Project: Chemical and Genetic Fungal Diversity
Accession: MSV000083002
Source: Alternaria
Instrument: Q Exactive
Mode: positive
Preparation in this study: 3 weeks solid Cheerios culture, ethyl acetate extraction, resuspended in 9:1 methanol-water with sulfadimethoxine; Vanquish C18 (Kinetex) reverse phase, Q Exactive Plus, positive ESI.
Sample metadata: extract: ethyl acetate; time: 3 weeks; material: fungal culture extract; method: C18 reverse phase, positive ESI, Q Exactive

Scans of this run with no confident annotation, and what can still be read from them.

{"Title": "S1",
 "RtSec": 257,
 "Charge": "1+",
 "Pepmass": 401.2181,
 "peaks": [[86.0965, 355, "C5H12N+"], [101.0711, 31], [132.0808, 80, "C9H10N+"], [143.0816, 20], [157.1336, 100, "C8H17N2O+"], [185.1288, 27], [188.0706, 39], [189.1023, 347, "C11H13N2O+"], [190.1059, 22], [196.1446, 21], [217.0972, 999, "C12H13N2O2+"], [218.1007, 76], [224.1395, 49, "C11H18N3O2+"], [260.1394, 24], [261.1463, 49], [288.1344, 527, "C15H18N3O3+"], [289.1376, 58], [299.0550, 30], [312.1703, 47, "C18H22N3O2+ loss of C3H7NO2"], [330.1815, 23], [344.1967, 22], [373.2234, 29]]}
Interpretation: [M+H]+ of C21H28N4O4; a weak lead is CC(C)CC1NC(=O)C(C)NC(=O)CNC(=O)C(=Cc2ccccc2)N(C)C1=O or something close to it. Likely class: Carboxylic acids and derivatives. (p = 0.51).
Ranked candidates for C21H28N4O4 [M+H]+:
  CC(C)CC1NC(=O)C(C)NC(=O)CNC(=O)C(=Cc2ccccc2)N(C)C1=O 22%
  CCC(C)C1NC(=O)C(C)NC(=O)CNC(=O)C(=Cc2ccccc2)N(C)C1=O (in silico) 3%
  something else 75%

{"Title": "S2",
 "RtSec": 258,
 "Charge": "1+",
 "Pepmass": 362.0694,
 "peaks": [[270.0584, 92, "C15H12NO2S+ loss of C2H4O4"], [285.0218, 185, "C15H9O4S+ loss of C2H7NO2"], [298.0534, 133, "C16H12NO3S+ loss of CH2O2 + H2O"], [303.0318, 70, "C15H11O5S+ loss of C2H5NO"], [311.0249, 20], [326.0483, 418, "C17H12NO4S+ loss of 2 H2O"], [327.0515, 39], [344.0587, 999, "C17H14NO5S+ loss of H2O"], [345.0620, 102], [362.0694, 561, "C17H16NO6S+ (precursor)"]]}
Interpretation: Ion C17H16NO6S+, likely [M+H]+ of C17H15NO6S; structure open. (p = 0.86)

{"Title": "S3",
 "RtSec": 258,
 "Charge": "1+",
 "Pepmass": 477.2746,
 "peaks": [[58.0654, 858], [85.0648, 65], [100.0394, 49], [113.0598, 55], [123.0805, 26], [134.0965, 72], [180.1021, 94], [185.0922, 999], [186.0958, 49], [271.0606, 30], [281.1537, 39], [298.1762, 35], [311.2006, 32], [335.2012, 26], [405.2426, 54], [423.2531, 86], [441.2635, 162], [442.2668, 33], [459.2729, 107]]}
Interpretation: Candidate ion formulas, none certain: C29H37N2O4+, score 0.31. Fragments with one fitting formula: 134.0965 C9H12N+, 113.0598 C6H9O2+, 85.0648 C5H9O+, 58.0654 C3H8N+.

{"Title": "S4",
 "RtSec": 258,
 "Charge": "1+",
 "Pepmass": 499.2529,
 "peaks": [[140.0319, 123, "C4H7NNaO3+"], [207.0741, 153, "C8H12N2NaO3+"], [225.0846, 323, "C8H14N2NaO4+"], [292.1634, 21], [338.1686, 999, "C14H25N3NaO5+"], [339.1715, 92], [499.2534, 281, "C24H36N4NaO6+ (precursor)"]]}
Interpretation: Best ion formula, uncertain: C24H36N4NaO6+. (p = 0.54)

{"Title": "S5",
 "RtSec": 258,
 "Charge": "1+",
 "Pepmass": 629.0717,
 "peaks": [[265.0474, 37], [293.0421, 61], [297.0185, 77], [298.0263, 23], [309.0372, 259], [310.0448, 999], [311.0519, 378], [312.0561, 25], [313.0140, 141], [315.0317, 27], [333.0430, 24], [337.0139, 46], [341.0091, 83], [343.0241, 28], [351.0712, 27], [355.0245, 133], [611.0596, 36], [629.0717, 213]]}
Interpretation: Best ion formula, uncertain: C30H22NaO12S+. (p = 0.56)

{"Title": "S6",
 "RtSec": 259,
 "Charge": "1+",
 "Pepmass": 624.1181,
 "peaks": [[86.0966, 37], [213.0548, 42, "C13H9O3+"], [231.0655, 44, "C13H11O4+"], [243.0653, 46, "C14H11O4+"], [247.0401, 33], [259.0637, 43, "C11H15O5S+"], [269.0449, 58, "C15H9O5+"], [270.0493, 36], [271.0600, 46, "C15H11O5+"], [273.0213, 43, "C14H9O4S+"], [275.0368, 65], [277.0534, 31], [287.0555, 114, "C15H11O6+"], [288.0630, 299, "C15H12O6+•"], [289.0708, 999, "C15H13O6+"], [290.0741, 87], [291.0315, 61], [301.0167, 63, "C15H9O5S+"], [302.0231, 107], [303.0310, 223], [304.0350, 30], [305.0669, 32], [319.0273, 242, "C15H11O6S+"], [320.0325, 43], [321.0429, 159, "C15H13O6S+"], [333.1923, 31], [582.1557, 29], [606.0705, 32]]}
Interpretation: Best ion formula, uncertain: C30H26NO12S+. (p = 0.77)

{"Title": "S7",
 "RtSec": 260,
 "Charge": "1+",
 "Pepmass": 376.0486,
 "peaks": [[145.1012, 23], [163.0728, 73], [177.0885, 188], [199.1328, 22], [207.0990, 186], [239.1246, 21], [252.0112, 32], [256.0428, 68, "C14H10NO2S+"], [269.1360, 32], [283.1514, 47], [284.0376, 99, "C15H10NO3S+ loss of C2H4O4"], [312.0326, 228, "C16H10NO4S+ loss of CH2O2 + H2O"], [313.0360, 27], [329.1722, 24], [330.0433, 34], [331.0644, 21], [358.0381, 879, "C17H12NO6S+ loss of H2O"], [359.0410, 98], [359.1463, 102], [376.0485, 999, "C17H14NO7S+ (precursor)"]]}
Interpretation: Ion C17H14NO7S+, likely [M+H]+ of C17H13NO7S; structure open. (p = 0.81)

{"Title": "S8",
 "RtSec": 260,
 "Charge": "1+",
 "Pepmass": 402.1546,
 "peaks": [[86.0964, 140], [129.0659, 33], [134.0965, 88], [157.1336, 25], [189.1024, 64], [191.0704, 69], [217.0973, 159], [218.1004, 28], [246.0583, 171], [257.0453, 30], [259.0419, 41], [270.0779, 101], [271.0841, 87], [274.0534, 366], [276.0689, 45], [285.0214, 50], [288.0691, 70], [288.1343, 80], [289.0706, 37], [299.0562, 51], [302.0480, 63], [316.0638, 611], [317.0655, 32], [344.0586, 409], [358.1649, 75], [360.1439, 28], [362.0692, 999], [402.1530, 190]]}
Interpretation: Best ion formula, uncertain: C21H24NO7+. A better scan would help confirm this. Much of the strong signal is not assigned to this ion.

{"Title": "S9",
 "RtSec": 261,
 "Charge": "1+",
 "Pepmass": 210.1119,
 "peaks": [[70.0653, 21], [112.0394, 169, "C5H6NO2+ loss of C6H10O"], [123.0442, 98, "C7H7O2+ loss of C4H9NO"], [137.0599, 31], [150.0548, 45, "C8H8NO2+ loss of C3H8O"], [151.0392, 57, "C8H7O3+ loss of C3H9N"], [154.0500, 999, "C7H8NO3+ loss of C4H8"], [155.0534, 40], [164.0704, 40], [164.1066, 21], [167.0706, 35], [168.0654, 157, "C8H10NO3+ loss of C3H6"], [168.1019, 30], [169.0495, 41], [182.0814, 91, "C9H12NO3+ loss of C2H4"], [182.1173, 29], [210.1124, 82, "C11H16NO3+ (precursor)"]]}
Interpretation: Ion C11H16NO3+, likely [M+H]+ of C11H15NO3; structure open. (p = 0.85)

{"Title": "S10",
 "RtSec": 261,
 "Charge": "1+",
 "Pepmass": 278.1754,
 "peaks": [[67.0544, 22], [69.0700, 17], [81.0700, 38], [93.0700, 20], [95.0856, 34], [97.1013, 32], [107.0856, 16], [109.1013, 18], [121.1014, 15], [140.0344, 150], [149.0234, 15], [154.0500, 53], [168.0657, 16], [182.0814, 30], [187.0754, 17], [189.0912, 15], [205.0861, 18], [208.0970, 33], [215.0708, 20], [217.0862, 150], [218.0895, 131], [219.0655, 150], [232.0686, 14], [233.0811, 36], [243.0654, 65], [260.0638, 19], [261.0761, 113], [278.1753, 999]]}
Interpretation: Ion C16H24NO3+, likely [M+H]+ of C16H23NO3; structure open.

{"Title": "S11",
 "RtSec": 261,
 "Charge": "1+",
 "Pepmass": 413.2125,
 "peaks": [[56.0498, 14, "C3H6N+"], [58.0655, 42, "C3H8N+"], [81.0700, 12, "C6H9+"], [86.0965, 18, "C5H12N+"], [97.0651, 13, "C6H9O+"], [98.0966, 82, "C6H12N+"], [112.1124, 20, "C7H14N+"], [113.0710, 27, "C5H9N2O+"], [123.0443, 18, "C7H7O2+"], [123.0804, 11, "C8H11O+"], [132.0810, 25, "C9H10N+"], [141.1388, 88, "C8H17N2+"], [146.0962, 11, "C10H12N+"], [169.1337, 141, "C9H17N2O+"], [182.1180, 19, "C10H16NO2+"], [188.0707, 47, "C11H10NO2+"], [189.1028, 39, "C11H13N2O+"], [195.0287, 14], [197.1289, 37, "C10H17N2O2+"], [214.1078, 35, "C10H16NO4+"], [217.0977, 40, "C12H13N2O2+"], [229.0978, 16, "C13H13N2O2+"], [259.1310, 13], [310.1543, 14], [356.1969, 59], [369.1856, 10, "C13H26N6NaO5+ loss of C2H4O"], [381.1868, 35, "C14H26N6NaO5+ loss of CH4O"], [413.2121, 999, "C15H30N6NaO6+ (precursor)"]]}
Interpretation: [M+Na]+ of C15H30N6O6, probably Hexa(methoxymethyl)melamine, COCN(COC)c1nc(N(COC)COC)nc(N(COC)COC)n1. Likely class: Organonitrogen compounds. Another ion of the same compound would help confirm this. (p = 0.87)

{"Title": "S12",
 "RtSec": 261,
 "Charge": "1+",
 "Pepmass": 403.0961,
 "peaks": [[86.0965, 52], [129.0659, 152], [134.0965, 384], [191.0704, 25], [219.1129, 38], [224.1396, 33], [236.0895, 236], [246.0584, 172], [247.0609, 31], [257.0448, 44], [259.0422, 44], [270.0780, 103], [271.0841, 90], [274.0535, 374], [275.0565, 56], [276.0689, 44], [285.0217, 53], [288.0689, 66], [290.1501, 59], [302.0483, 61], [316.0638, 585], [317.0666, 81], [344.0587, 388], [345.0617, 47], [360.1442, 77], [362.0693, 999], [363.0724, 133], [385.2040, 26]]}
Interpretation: Likely iron adduct ion: FeC18H23N2O5+. (p = 0.60)

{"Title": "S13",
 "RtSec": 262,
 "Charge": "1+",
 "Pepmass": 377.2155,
 "peaks": [[87.0441, 54, "C4H7O2+"], [145.1014, 79], [151.0731, 42], [154.0501, 62, "C7H8NO3+"], [163.0728, 404, "C6H7N6+"], [173.1327, 72], [177.0885, 959, "C7H9N6+"], [178.0924, 40], [201.1278, 46], [207.0991, 999, "C8H11N6O+"], [208.1026, 52], [210.1127, 60, "C11H16NO3+"], [219.1378, 37], [239.1252, 127], [253.1406, 53], [269.1358, 188], [283.1518, 265, "C11H19N6O3+ loss of C3H10O3"], [295.1698, 38], [313.0359, 38], [313.1803, 49], [314.0507, 46], [323.1640, 48], [341.1750, 63], [342.0432, 986], [359.0414, 193], [359.1462, 255], [360.0544, 355], [360.1447, 37]]}
Interpretation: [M+H]+ of C14H28N6O6, probably COCN(CO)c1nc(N(COC)COC)nc(N(COC)COC)n1. Likely class: Organonitrogen compounds. (p = 0.87).
Ranked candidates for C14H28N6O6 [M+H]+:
  COCN(CO)c1nc(N(COC)COC)nc(N(COC)COC)n1 87%
  something else 13%

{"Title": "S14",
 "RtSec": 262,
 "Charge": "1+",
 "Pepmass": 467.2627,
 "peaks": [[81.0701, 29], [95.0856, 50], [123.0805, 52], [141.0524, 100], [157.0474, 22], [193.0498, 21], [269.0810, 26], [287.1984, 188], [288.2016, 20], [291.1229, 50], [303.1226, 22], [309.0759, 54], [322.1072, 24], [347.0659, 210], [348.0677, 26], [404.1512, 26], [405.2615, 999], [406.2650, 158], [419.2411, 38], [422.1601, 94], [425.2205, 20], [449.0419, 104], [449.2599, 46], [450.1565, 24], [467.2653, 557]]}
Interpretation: Losses from the precursor: C6H12O6 to 287.1984. Fragments with one fitting formula: 123.0805 C8H11O+.

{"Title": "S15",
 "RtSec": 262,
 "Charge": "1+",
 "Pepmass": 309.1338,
 "peaks": [[67.0544, 26], [81.0336, 35], [81.0700, 90, "C6H9+"], [95.0856, 333, "C7H11+"], [99.0805, 36], [123.0442, 999, "C7H7O2+"], [123.0805, 211, "C8H11O+"], [124.0475, 36], [141.0911, 61, "C8H13O2+"], [151.0392, 34], [167.0340, 55, "C8H7O4+"], [169.0497, 425, "C8H9O4+"], [177.0547, 26], [189.0549, 31], [193.0498, 186, "C10H9O4+"], [195.0289, 54, "C9H7O5+"], [205.0498, 31], [217.0497, 111], [221.0446, 24], [235.0603, 72, "C12H11O5+ loss of C4H10O"], [245.1175, 23], [273.1124, 51, "C16H17O4+ loss of 2 H2O"], [291.1225, 75, "C16H19O5+ loss of H2O"], [309.1306, 37, "C16H21O6+ (precursor)"]]}
Interpretation: [M+H]+ of C16H20O6; a weak lead is 11-Hydroxycurvularin, CC1CCCC(O)CC(=O)c2c(O)cc(O)cc2CC(=O)O1 or something close to it. (p = 0.67).
Ranked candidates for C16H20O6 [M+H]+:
  11-Hydroxycurvularin, CC1CCCC(O)CC(=O)c2c(O)cc(O)cc2CC(=O)O1 43%
  Sumalactone D, CC(O)C1CCCCC(=O)c2c(O)cc(O)cc2CC(=O)O1 4%
  Curvulone C, CC1CCCC(CC(=O)c2c(O)cc(O)cc2CC(=O)O)O1 3%
  something else 50%

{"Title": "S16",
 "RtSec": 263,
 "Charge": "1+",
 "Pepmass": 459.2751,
 "peaks": [[67.0544, 45, "C5H7+"], [85.0649, 158, "C5H9O+"], [95.0493, 48, "C6H7O+"], [95.0856, 51, "C7H11+"], [113.0598, 113, "C6H9O2+"], [121.0650, 54, "C8H9O+"], [123.0805, 177, "C8H11O+"], [173.0962, 53, "C12H13O+"], [281.1542, 75, "C19H21O2+"], [282.0763, 66], [309.1849, 145, "C21H25O2+"], [311.2006, 130, "C21H27O2+"], [325.0820, 98], [327.1954, 117, "C21H27O3+"], [333.1848, 67], [335.2006, 128], [337.1799, 58], [355.1904, 104, "C22H27O4+"], [387.2319, 106, "C27H31O2+ loss of H8O4"], [395.0862, 46], [405.2424, 372, "C27H33O3+ loss of 3 H2O"], [406.2456, 73], [423.2531, 999, "C27H35O4+ loss of 2 H2O"], [424.2563, 187], [441.0934, 70], [441.2633, 390, "C27H37O5+ loss of H2O"], [442.2672, 74], [459.2750, 819, "C27H39O6+ (precursor)"]]}
Interpretation: Ion C27H39O6+, likely [M+H]+ of C27H38O6; structure open. Likely class: Steroids and steroid derivatives. (p = 0.72)

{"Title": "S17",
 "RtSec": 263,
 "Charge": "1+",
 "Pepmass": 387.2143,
 "peaks": [[81.0699, 7], [86.0965, 10], [95.0856, 9], [105.0700, 5], [109.0287, 7], [109.1013, 6], [116.0707, 7], [139.0731, 83, "C6H12NaO2+"], [145.1012, 5], [147.1170, 8], [163.0367, 47, "C7H8NaO3+"], [197.1301, 8], [220.0951, 8], [229.1570, 11, "C14H22NaO+"], [246.1541, 5], [247.1671, 228, "C14H24NaO2+"], [248.1705, 21], [302.0847, 9], [309.1849, 10, "C21H25O2+ loss of H7NaO3"], [327.1960, 11, "C21H27O3+ loss of H5NaO2"], [345.1696, 16], [346.1699, 6], [369.2051, 23, "C21H30NaO4+ loss of H2O"], [387.2142, 999, "C21H32NaO5+ (precursor)"]]}
Interpretation: Ion C21H32NaO5+, likely [M+Na]+ of C21H32O5; structure open. (p = 0.85)

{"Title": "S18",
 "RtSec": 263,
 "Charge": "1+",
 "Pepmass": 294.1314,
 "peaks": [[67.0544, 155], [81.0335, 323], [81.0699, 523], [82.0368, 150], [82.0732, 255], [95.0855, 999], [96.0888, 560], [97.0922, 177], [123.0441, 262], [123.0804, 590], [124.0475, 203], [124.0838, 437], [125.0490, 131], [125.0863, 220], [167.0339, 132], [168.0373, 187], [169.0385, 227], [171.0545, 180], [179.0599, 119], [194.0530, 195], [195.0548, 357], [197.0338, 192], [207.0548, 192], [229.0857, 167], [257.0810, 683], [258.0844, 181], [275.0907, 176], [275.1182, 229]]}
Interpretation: Best ion formula, uncertain: C13H21NNaO5+. Another ion of the same compound would help confirm this. Much of the strong signal is not assigned to this ion.

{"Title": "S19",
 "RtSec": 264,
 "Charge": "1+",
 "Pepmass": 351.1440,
 "peaks": [[81.0684, 77], [95.0839, 103], [123.0788, 69], [142.0864, 91], [151.0391, 72, "C8H7O3+"], [156.1020, 103], [175.0393, 44, "C10H7O3+"], [177.0547, 54, "C10H9O3+"], [193.0497, 122, "C10H9O4+"], [203.0340, 184, "C11H7O4+"], [203.0702, 70, "C12H11O3+"], [205.0495, 65, "C11H9O4+"], [227.1063, 46, "C15H15O2+"], [231.0653, 109, "C13H11O4+"], [245.1174, 651, "C15H17O3+"], [246.1207, 56], [273.1124, 999, "C16H17O4+ loss of C2H6O3"], [273.1564, 115], [274.1159, 95], [291.1234, 62, "C16H19O5+ loss of C2H4O2"], [291.1712, 119], [304.0686, 91], [309.1810, 723], [310.1841, 62], [333.0760, 52], [333.1352, 370], [333.1817, 76], [347.0802, 53]]}
Interpretation: Ion C18H23O7+, likely [M+H]+ of C18H22O7; structure open. A better scan would help confirm this. (p = 0.92).
Ranked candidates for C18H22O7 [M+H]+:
  Alterchromanone A, CC(=O)OC(C)CCCC1CC(=O)c2c(CC(=O)O)cc(O)cc2O1 9%
  CC(=O)OC1CCCC(C)OC(=O)Cc2cc(O)cc(O)c2C(=O)C1 (in silico) 7%
  something else 84%
